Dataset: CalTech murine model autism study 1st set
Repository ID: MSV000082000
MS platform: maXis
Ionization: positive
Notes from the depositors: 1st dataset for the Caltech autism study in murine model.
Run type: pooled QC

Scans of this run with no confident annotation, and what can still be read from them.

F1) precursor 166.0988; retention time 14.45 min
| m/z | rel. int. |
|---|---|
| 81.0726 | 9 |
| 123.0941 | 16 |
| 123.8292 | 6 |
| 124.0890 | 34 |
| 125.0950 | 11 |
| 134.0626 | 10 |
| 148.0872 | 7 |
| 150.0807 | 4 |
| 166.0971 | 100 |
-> Losses from the precursor: H2O to 148.0872, C2H2O to 124.0890.

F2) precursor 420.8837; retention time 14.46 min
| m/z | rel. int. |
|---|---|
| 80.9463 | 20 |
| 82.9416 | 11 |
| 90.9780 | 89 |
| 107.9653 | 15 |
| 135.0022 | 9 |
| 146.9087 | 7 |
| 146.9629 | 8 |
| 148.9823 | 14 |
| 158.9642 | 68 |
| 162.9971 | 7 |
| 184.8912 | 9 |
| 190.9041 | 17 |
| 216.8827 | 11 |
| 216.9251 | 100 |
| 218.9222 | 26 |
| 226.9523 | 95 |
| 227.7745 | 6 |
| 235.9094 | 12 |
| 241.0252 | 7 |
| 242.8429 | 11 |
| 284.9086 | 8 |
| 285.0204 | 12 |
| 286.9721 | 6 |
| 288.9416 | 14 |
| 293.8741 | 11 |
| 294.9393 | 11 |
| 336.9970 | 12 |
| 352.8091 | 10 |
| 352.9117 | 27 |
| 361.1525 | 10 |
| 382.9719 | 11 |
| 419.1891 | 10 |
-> Likely inorganic or metal-containing ion. Estimated probability 0.80.

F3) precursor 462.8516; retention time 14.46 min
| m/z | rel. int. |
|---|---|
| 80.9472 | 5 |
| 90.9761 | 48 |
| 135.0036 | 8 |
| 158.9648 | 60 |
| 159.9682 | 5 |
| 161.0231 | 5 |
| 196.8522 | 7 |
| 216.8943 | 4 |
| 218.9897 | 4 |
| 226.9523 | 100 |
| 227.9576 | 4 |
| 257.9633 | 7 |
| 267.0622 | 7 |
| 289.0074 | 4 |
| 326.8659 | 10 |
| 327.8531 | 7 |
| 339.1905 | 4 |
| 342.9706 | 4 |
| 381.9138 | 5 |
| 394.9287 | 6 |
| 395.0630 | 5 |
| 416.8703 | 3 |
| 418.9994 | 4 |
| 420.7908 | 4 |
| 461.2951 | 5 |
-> Likely inorganic or metal-containing ion. Estimated probability 0.80.

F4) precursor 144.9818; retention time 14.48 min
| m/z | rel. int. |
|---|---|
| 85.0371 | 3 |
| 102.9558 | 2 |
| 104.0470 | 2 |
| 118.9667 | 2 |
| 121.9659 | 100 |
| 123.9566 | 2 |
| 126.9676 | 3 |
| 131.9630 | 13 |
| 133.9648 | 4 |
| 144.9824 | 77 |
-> Likely inorganic or metal-containing ion. Estimated probability 0.80.

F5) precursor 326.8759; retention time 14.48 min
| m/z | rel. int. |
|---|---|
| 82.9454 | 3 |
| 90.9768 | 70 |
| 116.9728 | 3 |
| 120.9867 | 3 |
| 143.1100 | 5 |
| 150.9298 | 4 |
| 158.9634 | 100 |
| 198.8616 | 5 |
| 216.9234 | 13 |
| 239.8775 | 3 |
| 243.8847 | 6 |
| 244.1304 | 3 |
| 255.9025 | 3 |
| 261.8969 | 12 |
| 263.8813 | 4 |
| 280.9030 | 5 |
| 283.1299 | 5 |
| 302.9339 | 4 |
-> Reads as salt cluster ion (C2H4O4Cl2F3Na3K+). Estimated probability 0.97.

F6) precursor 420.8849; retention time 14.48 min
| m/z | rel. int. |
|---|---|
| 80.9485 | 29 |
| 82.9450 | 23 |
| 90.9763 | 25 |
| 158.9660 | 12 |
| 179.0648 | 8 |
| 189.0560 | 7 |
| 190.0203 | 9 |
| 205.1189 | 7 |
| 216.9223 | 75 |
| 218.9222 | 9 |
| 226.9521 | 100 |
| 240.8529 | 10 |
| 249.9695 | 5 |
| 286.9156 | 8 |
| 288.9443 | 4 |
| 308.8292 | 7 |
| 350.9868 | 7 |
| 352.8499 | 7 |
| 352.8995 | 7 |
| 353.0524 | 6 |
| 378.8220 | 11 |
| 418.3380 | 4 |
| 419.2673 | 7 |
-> Likely inorganic or metal-containing ion. Estimated probability 0.80.

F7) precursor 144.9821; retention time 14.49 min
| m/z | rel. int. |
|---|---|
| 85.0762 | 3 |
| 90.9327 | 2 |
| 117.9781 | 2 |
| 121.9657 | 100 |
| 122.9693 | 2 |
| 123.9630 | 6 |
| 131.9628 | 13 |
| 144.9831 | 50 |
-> Likely inorganic or metal-containing ion. Estimated probability 0.80.

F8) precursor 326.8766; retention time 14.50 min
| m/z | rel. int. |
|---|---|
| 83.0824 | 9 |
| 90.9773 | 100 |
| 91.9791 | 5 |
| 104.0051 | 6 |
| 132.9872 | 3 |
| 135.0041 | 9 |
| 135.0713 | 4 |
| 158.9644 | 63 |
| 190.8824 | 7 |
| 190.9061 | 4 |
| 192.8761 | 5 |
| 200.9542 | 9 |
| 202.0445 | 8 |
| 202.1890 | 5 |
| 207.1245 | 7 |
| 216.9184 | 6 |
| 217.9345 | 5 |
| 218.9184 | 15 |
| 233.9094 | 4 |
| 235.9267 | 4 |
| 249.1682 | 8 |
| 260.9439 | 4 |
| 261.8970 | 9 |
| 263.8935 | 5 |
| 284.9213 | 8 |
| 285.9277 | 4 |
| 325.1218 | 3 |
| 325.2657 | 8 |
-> Reads as salt cluster ion (C2H4O4Cl2F3Na3K+). A better scan would help confirm this. Estimated probability 0.95.

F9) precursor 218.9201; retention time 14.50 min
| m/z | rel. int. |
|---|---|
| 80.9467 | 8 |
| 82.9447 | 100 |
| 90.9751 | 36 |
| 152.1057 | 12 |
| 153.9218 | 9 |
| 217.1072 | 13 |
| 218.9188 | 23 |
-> Best ion formula, uncertain: C3HCl2F3NaO2+. Estimated probability 0.58.
Annotated peaks: 218.9188 C3HCl2F3NaO2+ precursor | 90.9751 C3HClF+ | 82.9447 CHCl2+
Possible structures for C3HCl2F3O2 [M+Na]+ (probability): dichloromethyl 2,2,2-trifluoroacetate, O=C(OC(Cl)Cl)C(F)(F)F (0.36) | something else (0.64)

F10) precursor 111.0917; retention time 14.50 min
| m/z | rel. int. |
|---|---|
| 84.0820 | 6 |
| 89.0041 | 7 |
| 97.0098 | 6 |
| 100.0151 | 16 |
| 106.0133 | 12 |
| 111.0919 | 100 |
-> Best ion formula, uncertain: C6H11N2+.

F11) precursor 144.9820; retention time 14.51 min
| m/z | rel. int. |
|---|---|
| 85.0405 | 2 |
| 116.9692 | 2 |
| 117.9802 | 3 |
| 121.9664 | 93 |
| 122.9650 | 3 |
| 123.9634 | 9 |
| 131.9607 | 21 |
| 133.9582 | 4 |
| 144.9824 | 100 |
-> Likely inorganic or metal-containing ion. Estimated probability 0.80.

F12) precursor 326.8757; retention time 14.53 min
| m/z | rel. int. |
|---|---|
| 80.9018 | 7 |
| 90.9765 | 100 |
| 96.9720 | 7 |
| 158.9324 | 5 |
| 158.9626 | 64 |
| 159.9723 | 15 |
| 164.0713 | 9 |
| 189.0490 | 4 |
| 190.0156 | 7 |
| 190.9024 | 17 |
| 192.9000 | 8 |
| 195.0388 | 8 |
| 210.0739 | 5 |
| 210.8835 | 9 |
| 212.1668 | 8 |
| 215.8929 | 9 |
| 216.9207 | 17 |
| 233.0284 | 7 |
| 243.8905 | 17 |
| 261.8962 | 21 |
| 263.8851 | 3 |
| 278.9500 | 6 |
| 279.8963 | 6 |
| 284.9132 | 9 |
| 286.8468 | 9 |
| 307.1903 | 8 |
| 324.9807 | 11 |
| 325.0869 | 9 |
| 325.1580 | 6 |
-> Reads as salt cluster ion (C2H4O4Cl2F3Na3K+). A better scan would help confirm this. Estimated probability 0.95.

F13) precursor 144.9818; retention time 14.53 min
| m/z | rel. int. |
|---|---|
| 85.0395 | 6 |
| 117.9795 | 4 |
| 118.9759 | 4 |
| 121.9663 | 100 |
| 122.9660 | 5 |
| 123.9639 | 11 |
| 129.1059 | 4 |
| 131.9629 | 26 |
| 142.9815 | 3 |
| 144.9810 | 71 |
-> Likely inorganic or metal-containing ion. Estimated probability 0.80.

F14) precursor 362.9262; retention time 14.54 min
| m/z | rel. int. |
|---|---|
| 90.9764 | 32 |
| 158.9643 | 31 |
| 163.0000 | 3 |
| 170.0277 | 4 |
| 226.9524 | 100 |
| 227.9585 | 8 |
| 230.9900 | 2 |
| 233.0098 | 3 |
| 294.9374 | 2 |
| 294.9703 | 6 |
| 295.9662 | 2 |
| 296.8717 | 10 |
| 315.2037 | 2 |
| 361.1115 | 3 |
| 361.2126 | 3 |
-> Likely inorganic or metal-containing ion. Estimated probability 0.80.

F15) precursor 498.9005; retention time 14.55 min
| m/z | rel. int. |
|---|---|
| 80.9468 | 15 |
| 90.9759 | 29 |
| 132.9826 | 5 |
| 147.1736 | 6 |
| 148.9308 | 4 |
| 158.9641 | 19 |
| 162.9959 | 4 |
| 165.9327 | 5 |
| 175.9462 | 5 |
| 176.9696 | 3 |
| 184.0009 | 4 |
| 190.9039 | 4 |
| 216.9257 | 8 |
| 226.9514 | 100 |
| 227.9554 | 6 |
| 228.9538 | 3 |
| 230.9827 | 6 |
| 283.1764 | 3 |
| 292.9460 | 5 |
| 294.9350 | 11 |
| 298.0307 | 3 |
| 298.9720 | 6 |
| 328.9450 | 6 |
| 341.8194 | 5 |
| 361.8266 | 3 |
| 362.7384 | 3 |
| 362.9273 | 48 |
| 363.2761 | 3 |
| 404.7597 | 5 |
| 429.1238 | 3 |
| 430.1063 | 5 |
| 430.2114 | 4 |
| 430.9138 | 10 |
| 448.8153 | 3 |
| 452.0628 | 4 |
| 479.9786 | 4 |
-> Likely inorganic or metal-containing ion. Estimated probability 0.80.
